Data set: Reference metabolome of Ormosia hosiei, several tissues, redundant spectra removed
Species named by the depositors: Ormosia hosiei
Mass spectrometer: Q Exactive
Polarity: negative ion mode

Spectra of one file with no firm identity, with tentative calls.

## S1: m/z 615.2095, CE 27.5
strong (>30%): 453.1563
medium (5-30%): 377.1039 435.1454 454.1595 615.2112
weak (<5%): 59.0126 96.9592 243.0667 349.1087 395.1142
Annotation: Neutral losses: C6H10O5 to 453.1563, C6H12O6 to 435.1454.

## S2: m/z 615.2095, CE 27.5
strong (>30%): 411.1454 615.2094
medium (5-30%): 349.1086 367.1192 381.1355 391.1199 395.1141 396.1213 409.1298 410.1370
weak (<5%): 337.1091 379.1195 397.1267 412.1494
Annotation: Ranked ion formulas (unconfirmed): C32H31N4O9- 0.34.

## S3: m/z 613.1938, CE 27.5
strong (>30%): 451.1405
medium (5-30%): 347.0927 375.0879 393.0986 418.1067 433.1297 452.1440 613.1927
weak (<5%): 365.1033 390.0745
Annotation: Ion formula probably C31H33O13-.
Annotated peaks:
613.1927 = C31H33O13- precursor
451.1405 = C25H23O8-
433.1297 = C25H21O7-
393.0986 = C22H17O7-
375.0879 = C22H15O6-
347.0927 = C21H15O5-

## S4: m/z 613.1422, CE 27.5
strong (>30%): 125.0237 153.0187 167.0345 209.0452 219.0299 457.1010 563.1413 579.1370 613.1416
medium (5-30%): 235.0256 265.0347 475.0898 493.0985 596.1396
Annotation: Ranked ion formulas (unconfirmed): C27H25N4O13- 0.34.

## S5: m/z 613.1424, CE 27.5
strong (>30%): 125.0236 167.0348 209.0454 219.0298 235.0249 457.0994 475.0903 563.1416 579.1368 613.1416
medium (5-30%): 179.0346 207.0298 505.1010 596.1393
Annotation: Ranked ion formulas (unconfirmed): C27H25N4O13- 0.31.

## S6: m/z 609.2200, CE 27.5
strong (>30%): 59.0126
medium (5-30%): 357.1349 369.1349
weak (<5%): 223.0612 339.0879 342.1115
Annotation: Ranked ion formulas (unconfirmed): C30H33N4O10- 0.09.

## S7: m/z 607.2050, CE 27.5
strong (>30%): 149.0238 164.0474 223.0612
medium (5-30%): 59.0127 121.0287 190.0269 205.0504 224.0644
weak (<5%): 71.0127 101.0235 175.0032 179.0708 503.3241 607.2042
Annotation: Ion formula probably C29H35O14-.
Annotated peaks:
607.2042 = C29H35O14- precursor
223.0612 = C11H11O5-
205.0504 = C11H9O4-
179.0708 = C10H11O3-
164.0474 = C9H8O3-•
149.0238 = C8H5O3-
121.0287 = C7H5O2-

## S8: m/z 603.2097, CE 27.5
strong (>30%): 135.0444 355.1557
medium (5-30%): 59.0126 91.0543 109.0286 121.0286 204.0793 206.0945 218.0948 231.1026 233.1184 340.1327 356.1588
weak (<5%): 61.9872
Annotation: Likely formula C30H36O13 ([M-H]-, ion C30H35O13-).
Annotated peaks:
355.1557 = C21H23O5-
233.1184 = C14H17O3-
231.1026 = C14H15O3-
135.0444 = C8H7O2-
109.0286 = C6H5O2-

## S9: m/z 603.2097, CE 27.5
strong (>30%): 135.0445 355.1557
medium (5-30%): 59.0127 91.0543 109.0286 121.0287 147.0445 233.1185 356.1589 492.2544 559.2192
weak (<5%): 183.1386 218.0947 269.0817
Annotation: Likely formula C30H36O13 ([M-H]-, ion C30H35O13-).
Annotated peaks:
559.2192 = C29H35O11- (CO2 lost)
355.1557 = C21H23O5-
269.0817 = C16H13O4-
233.1185 = C14H17O3-
147.0445 = C9H7O2-
135.0445 = C8H7O2-
121.0287 = C7H5O2-
109.0286 = C6H5O2-

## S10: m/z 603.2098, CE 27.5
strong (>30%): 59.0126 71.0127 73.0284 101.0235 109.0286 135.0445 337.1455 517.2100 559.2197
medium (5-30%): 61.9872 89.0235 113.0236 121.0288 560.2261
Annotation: Neutral losses: CO2 to 559.2197, C3H2O3 to 517.2100.

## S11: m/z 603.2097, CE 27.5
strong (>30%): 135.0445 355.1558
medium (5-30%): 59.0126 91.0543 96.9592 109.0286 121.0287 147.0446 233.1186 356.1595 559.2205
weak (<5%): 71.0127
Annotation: Likely formula C30H36O13 ([M-H]-, ion C30H35O13-).
Annotated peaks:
559.2205 = C29H35O11- (CO2 lost)
355.1558 = C21H23O5-
233.1186 = C14H17O3-
147.0446 = C9H7O2-
135.0445 = C8H7O2-
121.0287 = C7H5O2-
109.0286 = C6H5O2-

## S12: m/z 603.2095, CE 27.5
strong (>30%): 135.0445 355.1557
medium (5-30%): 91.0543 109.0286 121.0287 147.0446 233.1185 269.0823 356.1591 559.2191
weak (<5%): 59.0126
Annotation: Likely formula C30H36O13 ([M-H]-, ion C30H35O13-).
Annotated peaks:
559.2191 = C29H35O11- (CO2 lost)
355.1557 = C21H23O5-
269.0823 = C16H13O4-
233.1185 = C14H17O3-
147.0446 = C9H7O2-
135.0445 = C8H7O2-
121.0287 = C7H5O2-
109.0286 = C6H5O2-

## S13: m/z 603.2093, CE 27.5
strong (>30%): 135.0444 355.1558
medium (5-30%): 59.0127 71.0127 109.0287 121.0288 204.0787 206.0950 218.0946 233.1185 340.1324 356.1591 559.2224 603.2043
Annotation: Likely formula C30H36O13 ([M-H]-, ion C30H35O13-).
Annotated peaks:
603.2043 = C30H35O13- precursor
355.1558 = C21H23O5-
233.1185 = C14H17O3-
135.0444 = C8H7O2-
121.0288 = C7H5O2-
109.0287 = C6H5O2-

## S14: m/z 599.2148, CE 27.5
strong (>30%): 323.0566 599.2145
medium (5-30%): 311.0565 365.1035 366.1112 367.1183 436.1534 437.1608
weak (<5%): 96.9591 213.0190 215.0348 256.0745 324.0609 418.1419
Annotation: Ranked ion formulas (unconfirmed): C32H31N4O8- 0.09.

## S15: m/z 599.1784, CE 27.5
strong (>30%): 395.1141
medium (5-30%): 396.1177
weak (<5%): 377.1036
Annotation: Ranked ion formulas (unconfirmed): C31H27N4O9- 0.14.

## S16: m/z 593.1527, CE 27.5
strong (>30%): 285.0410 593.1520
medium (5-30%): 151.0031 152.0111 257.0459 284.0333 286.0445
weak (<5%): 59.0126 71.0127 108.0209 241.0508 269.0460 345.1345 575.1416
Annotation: [M-H]- of C27H30O15; a weak lead is Veronicastroside, CC1OC(OC2C(Oc3cc(O)c4c(=O)cc(-c5ccc(O)c(O)c5)oc4c3)OC(CO)C(O)C2O)C(O)C(O)C1O or something close to it.
Structure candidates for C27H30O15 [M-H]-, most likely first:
Veronicastroside, CC1OC(OC2C(Oc3cc(O)c4c(=O)cc(-c5ccc(O)c(O)c5)oc4c3)OC(CO)C(O)C2O)C(O)C(O)C1O: 56%
something else: 44%
Annotated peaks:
593.1520 = C27H29O15- precursor
345.1345 = C19H21O6-
285.0410 = C15H9O6-
284.0333 = C15H8O6-•
257.0459 = C14H9O5-
241.0508 = C14H9O4-

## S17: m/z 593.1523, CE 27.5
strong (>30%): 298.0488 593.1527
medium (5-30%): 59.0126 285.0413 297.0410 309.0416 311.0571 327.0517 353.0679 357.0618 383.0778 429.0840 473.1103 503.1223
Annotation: [M-H]- of C27H30O15; a weak lead is Orientin 2''-O-rhamnoside, CC1OC(OC2C(c3c(O)cc(O)c4c(=O)cc(-c5ccc(O)c(O)c5)oc34)OC(CO)C(O)C2O)C(O)C(O)C1O or something close to it.
Structure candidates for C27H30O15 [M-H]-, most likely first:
Orientin 2''-O-rhamnoside, CC1OC(OC2C(c3c(O)cc(O)c4c(=O)cc(-c5ccc(O)c(O)c5)oc34)OC(CO)C(O)C2O)C(O)C(O)C1O: 38%
2''-O-rhamnosylisoorietin, CC1OC(OC2C(c3c(O)cc4oc(-c5ccc(O)c(O)c5)cc(=O)c4c3O)OC(CO)C(O)C2O)C(O)C(O)C1O: 8%
something else: 54%
Annotated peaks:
593.1527 = C27H29O15- precursor
473.1103 = C23H21O11-
429.0840 = C21H17O10-
383.0778 = C20H15O8-
357.0618 = C18H13O8-
353.0679 = C19H13O7-
327.0517 = C17H11O7-
311.0571 = C17H11O6-
309.0416 = C17H9O6-
298.0488 = C16H10O6-•
297.0410 = C16H9O6-
285.0413 = C15H9O6-

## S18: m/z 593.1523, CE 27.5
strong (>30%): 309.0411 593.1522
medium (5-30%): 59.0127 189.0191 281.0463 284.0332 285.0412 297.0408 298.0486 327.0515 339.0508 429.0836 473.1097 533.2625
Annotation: [M-H]- of C27H30O15; a weak lead is Orientin 2''-O-rhamnoside, CC1OC(OC2C(c3c(O)cc(O)c4c(=O)cc(-c5ccc(O)c(O)c5)oc34)OC(CO)C(O)C2O)C(O)C(O)C1O or something close to it.
Structure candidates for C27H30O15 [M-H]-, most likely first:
Orientin 2''-O-rhamnoside, CC1OC(OC2C(c3c(O)cc(O)c4c(=O)cc(-c5ccc(O)c(O)c5)oc34)OC(CO)C(O)C2O)C(O)C(O)C1O: 38%
2''-O-rhamnosylisoorietin, CC1OC(OC2C(c3c(O)cc4oc(-c5ccc(O)c(O)c5)cc(=O)c4c3O)OC(CO)C(O)C2O)C(O)C(O)C1O: 8%
something else: 54%
Annotated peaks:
593.1522 = C27H29O15- precursor
473.1097 = C23H21O11-
429.0836 = C21H17O10-
339.0508 = C18H11O7-
327.0515 = C17H11O7-
309.0411 = C17H9O6-
298.0486 = C16H10O6-•
297.0408 = C16H9O6-
285.0412 = C15H9O6-
284.0332 = C15H8O6-•
281.0463 = C16H9O5-

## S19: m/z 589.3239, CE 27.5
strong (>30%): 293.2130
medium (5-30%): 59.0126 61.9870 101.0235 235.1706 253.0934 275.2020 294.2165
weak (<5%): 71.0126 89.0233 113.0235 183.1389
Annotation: A weak lead: MGMG 19:3;O, C28H48O10, [M+HCOO]-.
Annotated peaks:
293.2130 = C18H29O3-
275.2020 = C18H27O2-
253.0934 = C9H17O8-
235.1706 = C15H23O2-

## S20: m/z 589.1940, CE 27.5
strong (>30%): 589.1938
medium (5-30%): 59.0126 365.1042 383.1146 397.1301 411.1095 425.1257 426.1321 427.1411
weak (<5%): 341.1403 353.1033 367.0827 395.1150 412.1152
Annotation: Neutral losses: C6H10O5 to 427.1411. Ranked ion formulas (unconfirmed): C30H29N4O9- 0.08.

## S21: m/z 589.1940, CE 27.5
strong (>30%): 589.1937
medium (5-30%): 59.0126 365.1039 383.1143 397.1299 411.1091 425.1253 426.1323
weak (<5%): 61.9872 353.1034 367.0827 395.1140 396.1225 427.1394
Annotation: Ranked ion formulas (unconfirmed): C30H29N4O9- 0.25.

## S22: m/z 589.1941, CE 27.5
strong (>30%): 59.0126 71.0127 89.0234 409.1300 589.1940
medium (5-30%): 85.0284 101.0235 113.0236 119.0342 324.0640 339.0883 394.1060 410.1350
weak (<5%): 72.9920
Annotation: Neutral losses: C6H12O6 to 409.1300. Ranked ion formulas (unconfirmed): C30H29N4O9- 0.08.

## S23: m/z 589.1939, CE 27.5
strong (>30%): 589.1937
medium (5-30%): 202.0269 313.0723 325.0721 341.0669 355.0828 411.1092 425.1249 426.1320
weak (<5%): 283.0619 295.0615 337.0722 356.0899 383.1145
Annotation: Ranked ion formulas (unconfirmed): C29H33O13- 0.59. The first would be C29H34O13 as [M-H]-. If C29H33O13-: assigned ions: 425.1249 C23H21O8-, 411.1092 C22H19O8-, 383.1145 C21H19O7-, 355.0828 C19H15O7-, 341.0669 C18H13O7-, 337.0722 C19H13O6-, 325.0721 C18H13O6-, 313.0723 C17H13O6-, 295.0615 C17H11O5-, 283.0619 C16H11O5-.

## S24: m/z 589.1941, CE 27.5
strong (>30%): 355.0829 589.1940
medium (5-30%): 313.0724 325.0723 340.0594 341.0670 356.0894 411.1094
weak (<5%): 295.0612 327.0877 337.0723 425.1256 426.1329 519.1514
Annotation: Ranked ion formulas (unconfirmed): C29H33O13- 0.87; C30H29N4O9- 0.11. The first would be C29H34O13 as [M-H]-. If C29H33O13-: main product ions: 519.1514 C25H27O12-, 425.1256 C23H21O8-, 411.1094 C22H19O8-, 355.0829 C19H15O7-, 341.0670 C18H13O7-, 337.0723 C19H13O6-, 327.0877 C18H15O6-, 325.0723 C18H13O6-, 313.0724 C17H13O6-, 295.0612 C17H11O5-.

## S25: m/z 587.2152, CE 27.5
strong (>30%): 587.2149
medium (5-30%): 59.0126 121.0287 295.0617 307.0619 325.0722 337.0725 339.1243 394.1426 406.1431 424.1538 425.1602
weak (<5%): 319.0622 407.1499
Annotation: Ranked ion formulas (unconfirmed): C31H31N4O8- 0.19.

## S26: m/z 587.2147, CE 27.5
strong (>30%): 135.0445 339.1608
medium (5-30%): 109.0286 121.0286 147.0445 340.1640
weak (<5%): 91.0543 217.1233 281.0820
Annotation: Ranked ion formulas (unconfirmed): C31H31N4O8- 0.10.

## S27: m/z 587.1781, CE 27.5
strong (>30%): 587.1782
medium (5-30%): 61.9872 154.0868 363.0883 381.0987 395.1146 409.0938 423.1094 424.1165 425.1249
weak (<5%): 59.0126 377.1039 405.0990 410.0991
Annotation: Neutral losses: C6H10O5 to 425.1249. Ranked ion formulas (unconfirmed): C30H27N4O9- 0.33.

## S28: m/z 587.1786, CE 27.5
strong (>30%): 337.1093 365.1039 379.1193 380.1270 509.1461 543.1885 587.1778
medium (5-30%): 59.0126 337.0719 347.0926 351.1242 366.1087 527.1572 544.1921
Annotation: Neutral losses: CO2 to 543.1885, C2H4O2 to 527.1572.

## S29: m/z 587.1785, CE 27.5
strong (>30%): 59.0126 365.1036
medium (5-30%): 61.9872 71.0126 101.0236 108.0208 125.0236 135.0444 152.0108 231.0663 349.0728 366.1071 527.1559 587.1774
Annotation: Fragments with one fitting formula: 108.0208 C4H2N3O-. Ranked ion formulas (unconfirmed): C30H27N4O9- 0.09.
